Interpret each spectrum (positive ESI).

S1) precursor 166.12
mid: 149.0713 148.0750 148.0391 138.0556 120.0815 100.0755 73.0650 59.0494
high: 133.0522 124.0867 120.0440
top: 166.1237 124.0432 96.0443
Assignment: By mass alone: 124.0867 C6H10N3+, 100.0755 C5H10NO+, 73.0650 C4H9O+, 59.0494 C3H7O+. It comes off at 295 s.

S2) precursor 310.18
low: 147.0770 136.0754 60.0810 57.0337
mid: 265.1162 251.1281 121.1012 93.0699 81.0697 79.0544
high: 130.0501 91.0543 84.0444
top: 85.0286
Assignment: By mass alone: 121.1012 C9H13+, 93.0699 C7H9+, 91.0543 C7H7+, 85.0286 C4H5O2+, 84.0444 C4H6NO+, 81.0697 C6H9+, 79.0544 C6H7+. It comes off at 294 s.

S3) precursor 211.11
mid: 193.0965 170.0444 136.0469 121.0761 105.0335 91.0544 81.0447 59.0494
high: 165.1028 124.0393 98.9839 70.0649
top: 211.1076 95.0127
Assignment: By mass alone: 91.0544 C7H7+, 59.0494 C3H7O+. It comes off at 293 s.

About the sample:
Source: Homo sapiens
MS platform: Q Exactive
This injection: smoking: Smoker; clinical group: resistant hypertension patients; method: pHILIC, Q Exactive, positive mode MS/MS; material: urine; extract: chloroform/methanol/water (1:3:1)
Title: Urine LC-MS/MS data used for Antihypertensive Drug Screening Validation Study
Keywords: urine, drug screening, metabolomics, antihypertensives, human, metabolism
